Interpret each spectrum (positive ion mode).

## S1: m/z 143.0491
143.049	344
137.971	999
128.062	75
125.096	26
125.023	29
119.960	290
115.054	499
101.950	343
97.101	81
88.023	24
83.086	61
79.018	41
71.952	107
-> Composition C10H7O+; not identified further. This scan alone may not settle the call. Much of the strong signal is not assigned to this ion. RT = 604 s

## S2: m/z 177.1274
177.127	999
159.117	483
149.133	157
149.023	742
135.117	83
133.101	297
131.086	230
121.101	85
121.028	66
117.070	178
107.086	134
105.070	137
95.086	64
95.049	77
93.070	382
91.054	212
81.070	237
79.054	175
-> Composition C12H17O+; not identified further. Estimated probability 1.00. RT = 653 s.
Fragment ions: 177.127 C12H17O+ precursor | 159.117 C12H15+ | 149.133 C11H17+ | 135.117 C10H15+ | 133.101 C10H13+ | 131.086 C10H11+ | 121.101 C9H13+ | 117.070 C9H9+ | 107.086 C8H11+ | 105.070 C8H9+ | 95.086 C7H11+ | 95.049 C6H7O+ | 93.070 C7H9+ | 91.054 C7H7+ | 81.070 C6H9+ | 79.054 C6H7+

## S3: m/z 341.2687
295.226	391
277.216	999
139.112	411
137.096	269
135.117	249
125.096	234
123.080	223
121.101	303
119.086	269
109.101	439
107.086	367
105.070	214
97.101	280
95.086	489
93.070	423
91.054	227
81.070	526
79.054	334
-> A weak lead: FA 18:2;O2 ethyl ester, C20H36O4, [M+H]+. Estimated probability 0.52. RT = 693 s.
Fragment ions: 295.226 C18H31O3+ | 277.216 C18H29O2+ | 139.112 C9H15O+ | 137.096 C9H13O+ | 135.117 C10H15+ | 125.096 C8H13O+ | 123.080 C8H11O+ | 121.101 C9H13+ | 119.086 C9H11+ | 109.101 C8H13+ | 107.086 C8H11+ | 105.070 C8H9+ | 97.101 C7H13+ | 95.086 C7H11+ | 93.070 C7H9+ | 91.054 C7H7+ | 81.070 C6H9+ | 79.054 C6H7+

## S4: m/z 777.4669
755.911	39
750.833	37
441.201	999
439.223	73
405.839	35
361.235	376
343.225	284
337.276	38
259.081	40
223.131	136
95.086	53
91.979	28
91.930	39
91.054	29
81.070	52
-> Fragments with one fitting formula: 95.086 C7H11+, 81.070 C6H9+. RT = 880 s

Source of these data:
Organism: Solanum lycopersicum
MS platform: Q Exactive
Preparation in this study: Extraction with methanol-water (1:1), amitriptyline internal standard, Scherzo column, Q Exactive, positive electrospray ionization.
Extract: methanol-water (1:1)
Method: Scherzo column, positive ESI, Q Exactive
Material: Seedling
Time: 24h
Title: Tomato Endophyte Positive Mode
